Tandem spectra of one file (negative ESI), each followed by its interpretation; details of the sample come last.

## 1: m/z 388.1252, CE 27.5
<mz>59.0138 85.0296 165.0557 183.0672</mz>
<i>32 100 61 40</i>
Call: Best ion formula, uncertain: C16H22NO10-.
Peak assignments: 59.0138 C2H3O2-; 85.0296 C4H5O2-; 165.0557 C9H9O3-; 183.0672 C9H11O4-

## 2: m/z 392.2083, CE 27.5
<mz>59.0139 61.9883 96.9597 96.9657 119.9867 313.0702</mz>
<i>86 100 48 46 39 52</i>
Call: Best ion formula, uncertain: C21H30NO6-.
Peak assignments: 59.0139 C2H3O2-

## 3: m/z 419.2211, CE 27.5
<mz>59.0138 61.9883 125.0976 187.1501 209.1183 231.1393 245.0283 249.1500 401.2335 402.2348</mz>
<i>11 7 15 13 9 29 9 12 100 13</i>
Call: Fragments with one fitting formula: 125.0976 C8H13O-, 59.0138 C2H3O2-. Formula: undetermined. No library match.

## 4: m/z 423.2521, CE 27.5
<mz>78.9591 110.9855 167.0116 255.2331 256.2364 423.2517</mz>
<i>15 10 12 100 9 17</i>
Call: [M-H]- of C20H41O7P; a weak lead is CCCCCCCCCCCCCCCC(=O)OCC(O)COP(=O)(O)OC or something close to it.
Candidates for C20H41O7P [M-H]-, with the chance of each: CCCCCCCCCCCCCCCC(=O)OCC(O)COP(=O)(O)OC: 0.56; CCCCCCCCCCCCCCCC(=O)OC(CO)COP(=O)(O)OC (in silico): 0.04; (2-methoxy-3-phosphonooxypropyl) hexadecanoate, CCCCCCCCCCCCCCCC(=O)OCC(COP(=O)(O)O)OC: 0.04; not listed: 0.36
Peak assignments: 78.9591 O3P-; 110.9855 CH4O4P-; 167.0116 C4H8O5P-; 255.2331 C16H31O2- (loss of C4H9O5P); 423.2517 C20H40O7P- precursor

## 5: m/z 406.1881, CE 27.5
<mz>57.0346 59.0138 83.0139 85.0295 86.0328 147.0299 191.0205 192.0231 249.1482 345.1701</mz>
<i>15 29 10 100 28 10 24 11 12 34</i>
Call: Fragments with one fitting formula: 147.0299 C5H7O5-, 85.0295 C4H5O2-, 83.0139 C4H3O2-, 59.0138 C2H3O2-, 57.0346 C3H5O-. Ranked ion formulas (unconfirmed): C21H28NO7- 0.27. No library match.

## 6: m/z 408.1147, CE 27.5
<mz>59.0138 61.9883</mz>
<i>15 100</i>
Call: Fragments with one fitting formula: 59.0138 C2H3O2-. Ranked ion formulas (unconfirmed): C15H22NO12- 0.91. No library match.

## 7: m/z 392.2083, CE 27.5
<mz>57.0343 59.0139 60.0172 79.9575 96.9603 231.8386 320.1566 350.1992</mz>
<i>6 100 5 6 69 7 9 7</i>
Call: Best ion formula, uncertain: C21H30NO6-.
Peak assignments: 57.0343 C3H5O-; 59.0139 C2H3O2-

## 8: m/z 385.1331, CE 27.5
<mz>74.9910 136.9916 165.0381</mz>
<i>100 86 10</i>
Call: Ranked ion formulas (unconfirmed): C18H25O7S- 0.81. The first would be C18H26O7S as [M-H]-. Assuming C18H25O7S-: fragment formulas: 165.0381 C9H9OS-, 136.9916 C3H5O4S-, 74.9910 C2H3OS-. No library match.

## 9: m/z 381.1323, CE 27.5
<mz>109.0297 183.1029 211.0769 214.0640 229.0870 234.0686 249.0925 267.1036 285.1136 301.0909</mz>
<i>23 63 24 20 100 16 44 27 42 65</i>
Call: Fragments with one fitting formula: 109.0297 C6H5O2-. Formula: undetermined. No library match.

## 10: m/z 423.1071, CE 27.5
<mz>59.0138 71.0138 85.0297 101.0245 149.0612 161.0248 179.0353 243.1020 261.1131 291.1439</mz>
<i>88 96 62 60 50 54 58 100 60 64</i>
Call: Fragments with one fitting formula: 101.0245 C4H5O3-, 85.0297 C4H5O2-, 71.0138 C3H3O2-, 59.0138 C2H3O2-. Formula: undetermined. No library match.

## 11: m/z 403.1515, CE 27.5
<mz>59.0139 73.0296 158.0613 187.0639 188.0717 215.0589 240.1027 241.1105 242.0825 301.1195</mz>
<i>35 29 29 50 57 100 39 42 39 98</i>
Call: Best ion formula, uncertain: C20H23N2O7-.
Peak assignments: 59.0139 C2H3O2-; 73.0296 C3H5O2-; 158.0613 C10H8NO-; 187.0639 C11H9NO2-•; 188.0717 C11H10NO2-; 215.0589 C12H9NO3-•; 240.1027 C15H14NO2- (loss of C5H9NO5); 241.1105 C15H15NO2-•; 242.0825 C14H12NO3- (loss of C6H11NO4); 301.1195 C16H17N2O4- (loss of C4H6O3)

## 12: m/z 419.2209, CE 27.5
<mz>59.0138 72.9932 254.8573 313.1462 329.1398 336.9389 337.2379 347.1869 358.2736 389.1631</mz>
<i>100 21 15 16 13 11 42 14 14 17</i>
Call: Fragments with one fitting formula: 72.9932 C2HO3-, 59.0138 C2H3O2-. Formula: undetermined. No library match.

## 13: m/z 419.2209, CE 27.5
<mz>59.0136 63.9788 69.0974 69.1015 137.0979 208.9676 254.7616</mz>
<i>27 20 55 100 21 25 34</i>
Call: Fragments with one fitting formula: 137.0979 C9H13O-, 59.0136 C2H3O2-. Formula: undetermined. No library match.

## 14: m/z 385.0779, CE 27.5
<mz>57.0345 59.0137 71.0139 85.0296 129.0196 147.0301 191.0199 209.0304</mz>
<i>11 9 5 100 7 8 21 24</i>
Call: [M-H]- of C16H18O11, probably O-Feruloylgalactaric acid, COc1cc(C=CC(=O)OC(C(=O)O)C(O)C(O)C(O)C(=O)O)ccc1O. Likely class: Organooxygen compounds.
Candidates for C16H18O11 [M-H]-, with the chance of each: O-Feruloylgalactaric acid, COc1cc(C=CC(=O)OC(C(=O)O)C(O)C(O)C(O)C(=O)O)ccc1O: 0.82; not listed: 0.18
Peak assignments: 57.0345 C3H5O-; 59.0137 C2H3O2- acetate or sugar cross-ring ion; 71.0139 C3H3O2-; 85.0296 C4H5O2-; 129.0196 C5H5O4-; 147.0301 C5H7O5-; 191.0199 C6H7O7- (*C(C(=O)O)C(O)C(O)C(O)C(=O)O); 209.0304 C6H9O8- (*OC(C(=O)O)C(O)C(O)C(O)C(=O)O)

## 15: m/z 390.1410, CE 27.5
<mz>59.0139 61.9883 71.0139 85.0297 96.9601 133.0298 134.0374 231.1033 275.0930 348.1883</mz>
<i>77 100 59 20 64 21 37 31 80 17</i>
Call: Ranked ion formulas (unconfirmed): C16H24NO10- 0.86. Assuming C16H24NO10-: fragments: 275.0930 C15H15O5-, 231.1033 C14H15O3-, 133.0298 C8H5O2-, 85.0297 C4H5O2-, 71.0139 C3H3O2-, 59.0139 C2H3O2-. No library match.

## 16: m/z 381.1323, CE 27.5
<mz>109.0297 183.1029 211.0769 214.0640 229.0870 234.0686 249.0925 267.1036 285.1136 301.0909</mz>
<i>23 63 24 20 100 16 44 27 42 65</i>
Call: Fragments with one fitting formula: 109.0297 C6H5O2-. Formula: undetermined. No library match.

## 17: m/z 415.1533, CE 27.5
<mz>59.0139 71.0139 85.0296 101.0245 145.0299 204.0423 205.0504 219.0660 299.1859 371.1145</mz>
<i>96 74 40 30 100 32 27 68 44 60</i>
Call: Best ion formula, uncertain: C20H28ClO7-.
Peak assignments: 59.0139 C2H3O2-; 71.0139 C3H3O2-; 85.0296 C4H5O2-; 101.0245 C4H5O3-; 145.0299 C9H5O2-; 204.0423 C11H8O4-•; 205.0504 C11H9O4-; 219.0660 C12H11O4- (loss of C8H17ClO3); 299.1859 C16H27O5- (loss of C4HClO2)

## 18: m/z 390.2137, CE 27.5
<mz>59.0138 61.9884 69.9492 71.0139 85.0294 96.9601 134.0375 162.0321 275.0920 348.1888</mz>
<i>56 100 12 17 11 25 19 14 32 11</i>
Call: Fragments with one fitting formula: 85.0294 C4H5O2-, 71.0139 C3H3O2-, 59.0138 C2H3O2-. Formula: undetermined. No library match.

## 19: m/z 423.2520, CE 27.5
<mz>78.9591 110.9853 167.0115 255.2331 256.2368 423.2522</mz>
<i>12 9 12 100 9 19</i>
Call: [M-H]- of C20H41O7P; a weak lead is CCCCCCCCCCCCCCCC(=O)OCC(O)COP(=O)(O)OC or something close to it. Likely class: Glycerophospholipids.
Candidates for C20H41O7P [M-H]-, with the chance of each: CCCCCCCCCCCCCCCC(=O)OCC(O)COP(=O)(O)OC: 0.56; CCCCCCCCCCCCCCCC(=O)OC(CO)COP(=O)(O)OC (in silico): 0.04; (2-methoxy-3-phosphonooxypropyl) hexadecanoate, CCCCCCCCCCCCCCCC(=O)OCC(COP(=O)(O)O)OC: 0.04; not listed: 0.36
Peak assignments: 78.9591 O3P-; 110.9853 CH4O4P-; 167.0115 C4H8O5P-; 255.2331 C16H31O2- (loss of C4H9O5P); 423.2522 C20H40O7P- precursor

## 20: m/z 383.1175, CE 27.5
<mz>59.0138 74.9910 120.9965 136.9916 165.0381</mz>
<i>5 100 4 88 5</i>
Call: Ranked ion formulas (unconfirmed): C18H23O7S- 0.84. The first would be C18H24O7S as [M-H]-. Assuming C18H23O7S-: peaks explained: 165.0381 C9H9OS-, 136.9916 C3H5O4S-, 120.9965 C3H5O3S-, 74.9910 C2H3OS-, 59.0138 C2H3O2-. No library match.

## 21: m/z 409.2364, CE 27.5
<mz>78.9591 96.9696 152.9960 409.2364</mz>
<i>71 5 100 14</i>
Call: Probably LPA 16:0, C19H39O7P, as [M-H]-.
Peak assignments: 78.9591 O3P-; 96.9696 H2O4P-; 152.9960 C3H6O5P-; 409.2364 C19H38O7P- precursor

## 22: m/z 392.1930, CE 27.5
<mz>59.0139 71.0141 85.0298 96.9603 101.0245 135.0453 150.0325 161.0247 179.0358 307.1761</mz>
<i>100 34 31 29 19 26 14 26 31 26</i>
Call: Fragments with one fitting formula: 101.0245 C4H5O3-, 85.0298 C4H5O2-, 71.0141 C3H3O2-, 59.0139 C2H3O2-. Formula: undetermined. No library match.

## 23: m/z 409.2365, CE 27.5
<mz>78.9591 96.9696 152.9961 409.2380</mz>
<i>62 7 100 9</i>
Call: Probably LPA 16:0, C19H39O7P, as [M-H]-.
Peak assignments: 78.9591 O3P-; 96.9696 H2O4P-; 152.9961 C3H6O5P-; 409.2380 C19H38O7P- precursor

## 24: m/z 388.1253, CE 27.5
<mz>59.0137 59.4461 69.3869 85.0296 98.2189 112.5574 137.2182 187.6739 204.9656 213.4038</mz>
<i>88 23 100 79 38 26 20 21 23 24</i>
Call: Ion C16H22NO10-, likely [M-H]- of C16H23NO10; structure open. Much of the strong signal is not assigned to this ion.

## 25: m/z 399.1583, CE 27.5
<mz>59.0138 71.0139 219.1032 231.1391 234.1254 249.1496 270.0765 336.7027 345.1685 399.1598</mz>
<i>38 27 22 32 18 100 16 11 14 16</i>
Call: Best ion formula, uncertain: C20H28ClO6-.
Peak assignments: 59.0138 C2H3O2-; 71.0139 C3H3O2-; 219.1032 C13H15O3- (loss of C7H13ClO3); 231.1391 C15H19O2- (loss of C5H9ClO4); 249.1496 C15H21O3- (loss of C5H7ClO3); 399.1598 C20H28ClO6- precursor

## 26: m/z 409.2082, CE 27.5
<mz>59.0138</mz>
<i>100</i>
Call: Best ion formula, uncertain: C18H33O10-.
Peak assignments: 59.0138 C2H3O2-

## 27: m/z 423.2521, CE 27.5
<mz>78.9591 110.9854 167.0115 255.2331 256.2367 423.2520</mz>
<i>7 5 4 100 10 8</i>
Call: [M-H]- of C20H41O7P; a weak lead is CCCCCCCCCCCCCCCC(=O)OCC(O)COP(=O)(O)OC or something close to it. Likely class: Glycerophospholipids.
Candidates for C20H41O7P [M-H]-, with the chance of each: CCCCCCCCCCCCCCCC(=O)OCC(O)COP(=O)(O)OC: 0.56; CCCCCCCCCCCCCCCC(=O)OC(CO)COP(=O)(O)OC (in silico): 0.04; (2-methoxy-3-phosphonooxypropyl) hexadecanoate, CCCCCCCCCCCCCCCC(=O)OCC(COP(=O)(O)O)OC: 0.04; not listed: 0.36
Peak assignments: 78.9591 O3P-; 110.9854 CH4O4P-; 167.0115 C4H8O5P-; 255.2331 C16H31O2- (loss of C4H9O5P); 423.2520 C20H40O7P- precursor

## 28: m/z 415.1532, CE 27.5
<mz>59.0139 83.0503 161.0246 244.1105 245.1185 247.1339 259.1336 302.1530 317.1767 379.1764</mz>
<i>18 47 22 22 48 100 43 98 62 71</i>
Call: Best ion formula, uncertain: C20H28ClO7-.
Peak assignments: 59.0139 C2H3O2-; 83.0503 C5H7O-; 161.0246 C9H5O3-; 244.1105 C15H16O3-•; 245.1185 C15H17O3- (loss of C5H11ClO4); 247.1339 C15H19O3- (loss of C5H9ClO4); 259.1336 C16H19O3- (loss of C4H9ClO4); 302.1530 C18H22O4-•; 317.1767 C19H25O4- (loss of CH3ClO3); 379.1764 C20H27O7- (loss of HCl)

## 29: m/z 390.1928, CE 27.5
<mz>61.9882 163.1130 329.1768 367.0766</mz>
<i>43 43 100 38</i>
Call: Best ion formula, uncertain: C21H28NO6-.
Peak assignments: 163.1130 C11H15O-; 329.1768 C20H25O4- (loss of CH3NO2)

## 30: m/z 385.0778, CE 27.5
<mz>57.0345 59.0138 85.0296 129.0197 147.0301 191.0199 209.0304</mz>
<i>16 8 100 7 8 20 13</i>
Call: [M-H]- of C16H18O11, probably O-Feruloylgalactaric acid, COc1cc(C=CC(=O)OC(C(=O)O)C(O)C(O)C(O)C(=O)O)ccc1O.
Candidates for C16H18O11 [M-H]-, with the chance of each: O-Feruloylgalactaric acid, COc1cc(C=CC(=O)OC(C(=O)O)C(O)C(O)C(O)C(=O)O)ccc1O: 0.82; not listed: 0.18
Peak assignments: 57.0345 C3H5O-; 59.0138 C2H3O2- acetate or sugar cross-ring ion; 85.0296 C4H5O2-; 129.0197 C5H5O4-; 147.0301 C5H7O5-; 191.0199 C6H7O7- (*C(C(=O)O)C(O)C(O)C(O)C(=O)O); 209.0304 C6H9O8- (*OC(C(=O)O)C(O)C(O)C(O)C(=O)O)

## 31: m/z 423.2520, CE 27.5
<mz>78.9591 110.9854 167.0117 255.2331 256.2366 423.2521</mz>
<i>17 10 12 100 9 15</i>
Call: [M-H]- of C20H41O7P; a weak lead is CCCCCCCCCCCCCCCC(=O)OCC(O)COP(=O)(O)OC or something close to it. Likely class: Glycerophospholipids.
Candidates for C20H41O7P [M-H]-, with the chance of each: CCCCCCCCCCCCCCCC(=O)OCC(O)COP(=O)(O)OC: 0.56; CCCCCCCCCCCCCCCC(=O)OC(CO)COP(=O)(O)OC (in silico): 0.04; (2-methoxy-3-phosphonooxypropyl) hexadecanoate, CCCCCCCCCCCCCCCC(=O)OCC(COP(=O)(O)O)OC: 0.04; not listed: 0.36
Peak assignments: 78.9591 O3P-; 110.9854 CH4O4P-; 167.0117 C4H8O5P-; 255.2331 C16H31O2- (loss of C4H9O5P); 423.2521 C20H40O7P- precursor

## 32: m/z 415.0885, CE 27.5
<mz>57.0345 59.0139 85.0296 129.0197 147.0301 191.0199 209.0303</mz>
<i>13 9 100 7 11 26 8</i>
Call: Tentatively 2-O-sinapoyl-glucaric acid, COc1cc(C=CC(=O)OC(C(=O)O)C(O)C(O)C(O)C(=O)O)cc(OC)c1O (C17H20O12, [M-H]-).
Candidates for C17H20O12 [M-H]-, with the chance of each: 2-O-sinapoyl-glucaric acid, COc1cc(C=CC(=O)OC(C(=O)O)C(O)C(O)C(O)C(=O)O)cc(OC)c1O: 0.68; not listed: 0.32
Peak assignments: 57.0345 C3H5O-; 59.0139 C2H3O2-; 85.0296 C4H5O2-; 129.0197 C5H5O4-; 147.0301 C5H7O5-; 191.0199 C6H7O7-; 209.0303 C6H9O8-

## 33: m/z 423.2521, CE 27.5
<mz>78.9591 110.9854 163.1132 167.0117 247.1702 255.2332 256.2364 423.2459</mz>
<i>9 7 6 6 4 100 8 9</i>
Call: [M-H]- of C20H41O7P; a weak lead is CCCCCCCCCCCCCCCC(=O)OCC(O)COP(=O)(O)OC or something close to it. Likely class: Glycerophospholipids.
Candidates for C20H41O7P [M-H]-, with the chance of each: CCCCCCCCCCCCCCCC(=O)OCC(O)COP(=O)(O)OC: 0.56; CCCCCCCCCCCCCCCC(=O)OC(CO)COP(=O)(O)OC (in silico): 0.04; (2-methoxy-3-phosphonooxypropyl) hexadecanoate, CCCCCCCCCCCCCCCC(=O)OCC(COP(=O)(O)O)OC: 0.04; not listed: 0.36
Peak assignments: 78.9591 O3P-; 110.9854 CH4O4P-; 163.1132 C11H15O-; 167.0117 C4H8O5P-; 255.2332 C16H31O2- (loss of C4H9O5P)

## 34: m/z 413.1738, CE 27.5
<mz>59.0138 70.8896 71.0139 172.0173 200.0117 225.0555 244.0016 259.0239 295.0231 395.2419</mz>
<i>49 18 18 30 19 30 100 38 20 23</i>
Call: Fragments with one fitting formula: 71.0139 C3H3O2-, 59.0138 C2H3O2-. Formula: undetermined. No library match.

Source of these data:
Species named by the depositors: Leonurus japonicus
MS platform: Q Exactive
Study: Reference metabolome of Leonurus japonicus, several tissues, redundant spectra removed
